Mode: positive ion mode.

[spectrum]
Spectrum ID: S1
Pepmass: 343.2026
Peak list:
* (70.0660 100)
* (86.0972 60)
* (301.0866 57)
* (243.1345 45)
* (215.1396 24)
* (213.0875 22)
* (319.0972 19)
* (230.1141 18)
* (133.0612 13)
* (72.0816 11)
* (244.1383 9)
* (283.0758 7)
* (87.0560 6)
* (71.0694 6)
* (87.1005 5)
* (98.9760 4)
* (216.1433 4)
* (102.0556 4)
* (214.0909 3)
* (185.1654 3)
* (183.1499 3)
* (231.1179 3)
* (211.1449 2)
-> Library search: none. No formula scored well. Fragments with one fitting formula: 87.0560 C3H7N2O+, 86.0972 C5H12N+. Possible markers: 86.0972 (leucine or isoleucine immonium). Retention 492 s.

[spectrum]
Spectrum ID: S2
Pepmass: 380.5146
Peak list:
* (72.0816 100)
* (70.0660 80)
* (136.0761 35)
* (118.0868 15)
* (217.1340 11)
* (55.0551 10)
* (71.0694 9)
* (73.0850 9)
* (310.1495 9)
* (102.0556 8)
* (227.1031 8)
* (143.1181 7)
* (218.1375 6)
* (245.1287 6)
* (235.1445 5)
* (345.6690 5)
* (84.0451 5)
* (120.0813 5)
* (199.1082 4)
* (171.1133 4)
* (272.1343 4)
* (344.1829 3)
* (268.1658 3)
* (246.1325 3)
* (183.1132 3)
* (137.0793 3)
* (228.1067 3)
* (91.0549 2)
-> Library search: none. No formula scored well. Fragments with one fitting formula: 143.1181 C7H15N2O+, 136.0761 C8H10NO+, 118.0868 C5H12NO2+, 102.0556 C4H8NO2+. Possible markers: 136.0761 (tyrosine immonium). Retention 591 s.

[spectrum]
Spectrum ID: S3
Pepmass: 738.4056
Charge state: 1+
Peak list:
* (70.0659 100) <C4H8N+>
* (211.1446 99) <C11H19N2O2+>
* (293.1612 83)
* (183.1497 73) <C10H19N2O+>
* (152.0823 61) <C7H10N3O+>
* (247.1558 52)
* (86.0972 44) <C5H12N+>
* (229.1553 43) <C11H21N2O3+>
* (264.0979 39) <C12H14N3O4+>
* (110.0719 38) <C5H8N3+>
* (349.1878 35)
* (275.1503 35)
* (618.3646 34)
* (377.1823 32)
* (326.2075 32) <C14H26N6O3+•>
* (236.1035 28) <C11H14N3O3+>
* (265.1664 24)
* (116.0711 23) <C5H10NO2+>
* (223.1558 22) <C11H19N4O+>
* (254.1141 21) <C11H16N3O4+>
* (359.1731 18) <C18H23N4O4+>
* (212.1034 17) <C9H14N3O3+>
* (251.1511 11) <C12H19N4O2+>
* (702.3856 9) <C34H52N7O9+ (loss of 2 H2O)>
* (134.0719 8) <C7H8N3+>
* (576.3541 7)
* (439.2926 7)
* (503.2983 7)
-> C34H56N7O11+; most likely C34H55N7O11 as [M+H]+. No structure assigned. Retention 516 s.
Ranked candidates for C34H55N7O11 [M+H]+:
- CC(C)CC(NC(=O)C1CCCN1C(=O)C(CC(C)C)NC(=O)C(Cc1cnc[nH]1)NCC(=O)C(O)C(O)C(O)CO)C(=O)N1CCCC1C(=O)O (in silico), p=13%
- none of these, p=87%

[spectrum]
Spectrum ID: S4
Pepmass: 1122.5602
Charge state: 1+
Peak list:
* (1122.5620 100) <C55H77N11NaO13+ precursor>
* (1033.5502 23) <C53H74N10NaO10+ (loss of C2H3NO3)>
* (865.4587 22)
* (1105.5381 18) <C55H74N10NaO13+ (loss of NH3)>
* (1008.5189 12)
* (655.3238 8)
* (359.2064 5)
* (1056.5492 3)
* (949.6002 2)
* (871.2468 2)
* (108.1281 2)
* (240.7684 2)
* (893.6913 2)
* (473.1177 2)
* (568.9576 2)
* (205.1982 2)
* (435.2092 2)
* (287.8593 2)
* (169.1569 2)
* (175.8658 2)
* (263.2683 2) <C10H31N8+>
* (92.0112 2) <C3H3NNaO+>
* (109.8965 2)
* (90.0868 2)
-> C55H77N11NaO13+; most likely C55H77N11O13 as [M+Na]+. No structure assigned. This ion alone may not settle the call. Retention 576 s.

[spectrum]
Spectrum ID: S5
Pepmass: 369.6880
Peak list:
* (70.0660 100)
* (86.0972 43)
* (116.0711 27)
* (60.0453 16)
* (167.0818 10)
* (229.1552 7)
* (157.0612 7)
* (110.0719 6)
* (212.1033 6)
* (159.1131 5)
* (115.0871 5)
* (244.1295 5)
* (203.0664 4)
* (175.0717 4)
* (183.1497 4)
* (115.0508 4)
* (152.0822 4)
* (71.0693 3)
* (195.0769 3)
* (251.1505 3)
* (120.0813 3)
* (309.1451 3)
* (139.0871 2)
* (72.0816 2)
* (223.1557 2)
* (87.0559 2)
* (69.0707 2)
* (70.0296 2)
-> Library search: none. No formula scored well. Fragments with one fitting formula: 167.0818 C8H11N2O2+, 159.1131 C7H15N2O2+, 157.0612 C6H9N2O3+, 116.0711 C5H10NO2+, 110.0719 C5H8N3+, 86.0972 C5H12N+. Possible markers: 86.0972 (leucine or isoleucine immonium). Retention 510 s.

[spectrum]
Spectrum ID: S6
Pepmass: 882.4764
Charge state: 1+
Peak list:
* (544.2812 100)
* (70.0660 83) <C4H8N+>
* (882.4767 30) <C40H68N9O11S+ precursor>
* (278.1506 25)
* (864.4656 24) <C40H66N9O10S+ (loss of H2O)>
* (599.3214 22)
* (296.1607 22) <C14H22N3O4+>
* (208.1086 21)
* (181.0975 18)
* (698.3899 18)
* (276.1712 17) <C15H22N3O2+>
* (322.1769 17) <C16H24N3O4+>
* (86.0971 15) <C5H12N+>
* (395.2300 13)
* (199.1082 13)
* (447.2283 12)
* (391.2344 12)
* (339.2032 12)
* (173.1288 10) <C8H17N2O2+>
* (367.2364 10)
* (180.1138 10) <C9H14N3O+>
* (209.0925 8) <C10H13N2O3+>
* (226.1189 8) <C10H16N3O3+>
* (201.1238 8) <C9H17N2O3+>
* (72.0816 7) <C4H10N+>
* (280.1659 7) <C14H22N3O3+>
* (207.1006 7)
* (321.1922 7) <C15H29O7+>
-> Ion formula probably C40H68N9O11S+. This ion alone may not settle the call. Retention 561 s.

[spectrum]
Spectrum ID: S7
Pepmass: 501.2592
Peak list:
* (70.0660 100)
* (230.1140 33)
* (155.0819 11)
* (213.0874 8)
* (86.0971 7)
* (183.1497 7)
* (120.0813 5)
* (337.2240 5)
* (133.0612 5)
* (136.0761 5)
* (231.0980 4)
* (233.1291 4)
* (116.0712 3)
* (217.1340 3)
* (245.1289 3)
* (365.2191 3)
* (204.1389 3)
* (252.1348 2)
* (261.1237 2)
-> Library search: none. No formula scored well. Fragments with one fitting formula: 155.0819 C7H11N2O2+, 120.0813 C8H10N+, 86.0971 C5H12N+. Retention 598 s.

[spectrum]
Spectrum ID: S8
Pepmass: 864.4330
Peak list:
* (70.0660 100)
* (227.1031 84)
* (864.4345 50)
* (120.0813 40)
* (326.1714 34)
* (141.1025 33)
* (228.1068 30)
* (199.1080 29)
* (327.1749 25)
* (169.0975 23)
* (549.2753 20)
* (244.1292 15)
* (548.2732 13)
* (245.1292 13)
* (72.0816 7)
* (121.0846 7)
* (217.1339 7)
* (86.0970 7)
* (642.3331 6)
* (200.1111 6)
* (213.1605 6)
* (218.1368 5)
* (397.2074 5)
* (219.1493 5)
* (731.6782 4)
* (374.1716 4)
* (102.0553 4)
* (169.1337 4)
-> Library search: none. No formula scored well. Fragments with one fitting formula: 169.0975 C8H13N2O2+, 141.1025 C7H13N2O+, 120.0813 C8H10N+, 86.0970 C5H12N+. Possible markers: 120.0813 (phenylalanine immonium). Retention 584 s.

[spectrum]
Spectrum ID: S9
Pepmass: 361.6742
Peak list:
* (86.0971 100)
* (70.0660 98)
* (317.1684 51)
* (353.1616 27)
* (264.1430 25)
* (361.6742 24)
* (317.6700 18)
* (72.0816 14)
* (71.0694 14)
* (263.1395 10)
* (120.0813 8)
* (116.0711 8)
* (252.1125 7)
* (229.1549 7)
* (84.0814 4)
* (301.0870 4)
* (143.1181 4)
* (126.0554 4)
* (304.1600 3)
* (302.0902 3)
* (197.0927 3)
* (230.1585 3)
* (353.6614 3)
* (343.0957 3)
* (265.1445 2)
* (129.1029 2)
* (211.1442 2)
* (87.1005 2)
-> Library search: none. No formula scored well. Fragments with one fitting formula: 120.0813 C8H10N+, 116.0711 C5H10NO2+, 86.0971 C5H12N+. Possible markers: 86.0971 (leucine or isoleucine immonium). Retention 493 s.

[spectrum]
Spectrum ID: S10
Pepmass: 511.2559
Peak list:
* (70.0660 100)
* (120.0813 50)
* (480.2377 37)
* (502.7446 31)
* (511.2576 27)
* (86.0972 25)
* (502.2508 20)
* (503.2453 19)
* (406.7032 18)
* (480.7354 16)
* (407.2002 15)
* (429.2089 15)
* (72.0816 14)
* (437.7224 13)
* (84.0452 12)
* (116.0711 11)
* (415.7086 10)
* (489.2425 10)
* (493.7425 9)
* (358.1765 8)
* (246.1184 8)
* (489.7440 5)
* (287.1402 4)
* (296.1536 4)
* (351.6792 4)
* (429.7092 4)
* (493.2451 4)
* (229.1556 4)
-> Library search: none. No formula scored well. Fragments with one fitting formula: 120.0813 C8H10N+, 116.0711 C5H10NO2+, 84.0452 C4H6NO+. Possible markers: 120.0813 (phenylalanine immonium). Retention 579 s.

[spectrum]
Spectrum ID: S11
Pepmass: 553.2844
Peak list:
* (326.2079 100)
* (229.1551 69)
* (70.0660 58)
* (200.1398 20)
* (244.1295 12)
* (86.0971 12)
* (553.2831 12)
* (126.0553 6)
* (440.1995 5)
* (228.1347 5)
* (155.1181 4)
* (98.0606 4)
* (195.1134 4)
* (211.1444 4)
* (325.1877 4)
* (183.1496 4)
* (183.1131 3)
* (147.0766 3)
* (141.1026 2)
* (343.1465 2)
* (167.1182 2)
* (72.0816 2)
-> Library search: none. No formula scored well. Fragments with one fitting formula: 126.0553 C6H8NO2+, 86.0971 C5H12N+. Retention 528 s.

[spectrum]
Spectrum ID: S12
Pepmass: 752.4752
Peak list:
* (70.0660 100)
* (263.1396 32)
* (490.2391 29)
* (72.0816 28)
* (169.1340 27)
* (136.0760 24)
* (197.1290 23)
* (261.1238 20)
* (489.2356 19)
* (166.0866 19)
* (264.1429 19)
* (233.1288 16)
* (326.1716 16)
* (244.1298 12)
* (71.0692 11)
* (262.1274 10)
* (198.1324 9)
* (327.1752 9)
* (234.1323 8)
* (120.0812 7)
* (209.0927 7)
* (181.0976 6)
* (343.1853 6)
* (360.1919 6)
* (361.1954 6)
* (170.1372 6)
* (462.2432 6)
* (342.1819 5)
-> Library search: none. No formula scored well. Fragments with one fitting formula: 169.1340 C9H17N2O+, 136.0760 C8H10NO+, 120.0812 C8H10N+. Possible markers: 136.0760 (tyrosine immonium). Retention 529 s.

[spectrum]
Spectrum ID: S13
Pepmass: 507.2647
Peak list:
* (70.0660 100) <C4H8N+>
* (86.0972 48) <C5H12N+>
* (183.1498 44) <C10H19N2O+>
* (104.0534 39) <C4H10NS+>
* (342.1855 28)
* (211.1447 22) <C11H19N2O2+>
* (217.1340 20) <C13H17N2O+>
* (507.2655 19) <C25H39N4O5S+ precursor>
* (229.1010 16) <C10H17N2O2S+>
* (201.1062 14) <C9H17N2OS+>
* (263.1398 14) <C14H19N2O3+>
* (376.2236 13) <C20H30N3O4+>
* (136.0761 13) <C8H10NO+>
* (120.0813 11) <C8H10N+>
* (181.0975 10) <C9H13N2O2+>
* (235.1448 10) <C13H19N2O2+>
* (245.1292 9) <C14H17N2O2+>
* (279.1712 7) <C15H23N2O3+>
* (56.0504 7) <C3H6N+>
* (72.0817 7) <C4H10N+>
* (229.1550 4)
* (143.1181 4)
-> C25H39N4O5S+; most likely C25H38N4O5S as [M+H]+. No structure assigned. Retention 556 s.
Ranked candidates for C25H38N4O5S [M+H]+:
- CCC(C)C(NC(=O)C1CCCN1C(=O)C(N)CCSC)C(=O)NC(Cc1ccccc1)C(=O)O (in silico), p=15%
- none of these, p=85%

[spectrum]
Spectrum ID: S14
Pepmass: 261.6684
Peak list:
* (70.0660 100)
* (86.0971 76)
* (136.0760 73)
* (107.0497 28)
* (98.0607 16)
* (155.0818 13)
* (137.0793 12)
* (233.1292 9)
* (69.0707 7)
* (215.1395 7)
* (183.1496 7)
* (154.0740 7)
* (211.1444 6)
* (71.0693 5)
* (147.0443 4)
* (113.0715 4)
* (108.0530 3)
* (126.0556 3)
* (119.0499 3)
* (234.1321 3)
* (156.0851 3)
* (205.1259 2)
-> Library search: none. No formula scored well. Retention 467 s.

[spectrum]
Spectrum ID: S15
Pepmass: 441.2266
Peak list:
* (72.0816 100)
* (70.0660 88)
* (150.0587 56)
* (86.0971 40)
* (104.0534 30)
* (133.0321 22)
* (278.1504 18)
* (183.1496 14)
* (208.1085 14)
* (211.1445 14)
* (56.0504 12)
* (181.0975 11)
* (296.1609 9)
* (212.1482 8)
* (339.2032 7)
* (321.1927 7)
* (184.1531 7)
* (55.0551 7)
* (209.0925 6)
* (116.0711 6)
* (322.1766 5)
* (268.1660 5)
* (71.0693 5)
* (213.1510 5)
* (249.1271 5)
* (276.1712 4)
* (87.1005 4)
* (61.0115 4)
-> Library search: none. No formula scored well. Fragments with one fitting formula: 116.0711 C5H10NO2+, 86.0971 C5H12N+. Possible markers: 86.0971 (leucine or isoleucine immonium). Retention 506 s.

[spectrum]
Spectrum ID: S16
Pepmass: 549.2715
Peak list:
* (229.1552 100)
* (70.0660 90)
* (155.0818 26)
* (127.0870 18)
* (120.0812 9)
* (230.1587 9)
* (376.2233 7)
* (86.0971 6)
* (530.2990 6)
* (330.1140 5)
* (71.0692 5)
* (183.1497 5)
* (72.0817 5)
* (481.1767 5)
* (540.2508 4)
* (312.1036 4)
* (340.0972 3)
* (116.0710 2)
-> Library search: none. No formula scored well. Fragments with one fitting formula: 155.0818 C7H11N2O2+, 127.0870 C6H11N2O+, 120.0812 C8H10N+, 86.0971 C5H12N+. Retention 559 s.

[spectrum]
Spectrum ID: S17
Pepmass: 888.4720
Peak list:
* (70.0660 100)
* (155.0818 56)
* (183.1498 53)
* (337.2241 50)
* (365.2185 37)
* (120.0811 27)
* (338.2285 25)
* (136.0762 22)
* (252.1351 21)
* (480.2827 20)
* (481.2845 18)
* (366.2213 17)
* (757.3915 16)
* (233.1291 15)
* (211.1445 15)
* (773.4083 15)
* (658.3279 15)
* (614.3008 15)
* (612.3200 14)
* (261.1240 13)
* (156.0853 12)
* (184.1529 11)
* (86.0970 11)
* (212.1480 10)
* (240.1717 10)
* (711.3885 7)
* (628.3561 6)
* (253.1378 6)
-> Ion formula probably C46H63N8O10+. What was isolated is the M+1 isotope of that ion. Retention 578 s.

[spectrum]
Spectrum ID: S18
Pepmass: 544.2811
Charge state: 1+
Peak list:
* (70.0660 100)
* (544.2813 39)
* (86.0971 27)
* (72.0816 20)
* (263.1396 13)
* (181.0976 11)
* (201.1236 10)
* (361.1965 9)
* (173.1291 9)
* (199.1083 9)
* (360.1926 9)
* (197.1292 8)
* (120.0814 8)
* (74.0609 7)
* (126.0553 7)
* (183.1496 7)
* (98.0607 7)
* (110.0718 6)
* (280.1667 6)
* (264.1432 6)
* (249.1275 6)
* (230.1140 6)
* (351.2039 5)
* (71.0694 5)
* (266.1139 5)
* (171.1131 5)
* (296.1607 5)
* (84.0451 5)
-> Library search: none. No formula scored well. Fragments with one fitting formula: 173.1291 C8H17N2O2+, 171.1131 C8H15N2O2+, 126.0553 C6H8NO2+, 120.0814 C8H10N+, 110.0718 C5H8N3+, 98.0607 C5H8NO+, 86.0971 C5H12N+. Possible markers: 86.0971 (leucine or isoleucine immonium). Retention 594 s.

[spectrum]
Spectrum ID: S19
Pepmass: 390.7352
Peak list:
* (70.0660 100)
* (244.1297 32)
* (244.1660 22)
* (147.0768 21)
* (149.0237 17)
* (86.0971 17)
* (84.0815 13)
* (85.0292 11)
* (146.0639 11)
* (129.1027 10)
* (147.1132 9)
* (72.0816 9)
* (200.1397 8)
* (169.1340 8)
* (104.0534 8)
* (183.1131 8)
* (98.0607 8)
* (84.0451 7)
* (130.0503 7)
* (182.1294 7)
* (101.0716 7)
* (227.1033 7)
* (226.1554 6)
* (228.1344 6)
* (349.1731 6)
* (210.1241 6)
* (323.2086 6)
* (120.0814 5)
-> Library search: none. No formula scored well. Fragments with one fitting formula: 169.1340 C9H17N2O+, 147.1132 C6H15N2O2+, 147.0768 C5H11N2O3+, 130.0503 C5H8NO3+, 129.1027 C6H13N2O+, 120.0814 C8H10N+, 101.0716 C4H9N2O+, 98.0607 C5H8NO+, 86.0971 C5H12N+, 84.0815 C5H10N+, 84.0451 C4H6NO+. Possible markers: 86.0971 (leucine or isoleucine immonium). Retention 483 s.

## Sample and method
Sample origin: Pseudomonas donghuensis
Instrument: Q Exactive
Preparation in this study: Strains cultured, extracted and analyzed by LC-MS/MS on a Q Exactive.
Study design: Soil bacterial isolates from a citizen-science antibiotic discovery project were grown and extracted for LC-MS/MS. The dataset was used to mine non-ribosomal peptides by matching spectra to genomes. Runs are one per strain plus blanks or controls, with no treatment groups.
Strain: HYS
Dataset: Tiny Earth JGI strains Batch 1
Repository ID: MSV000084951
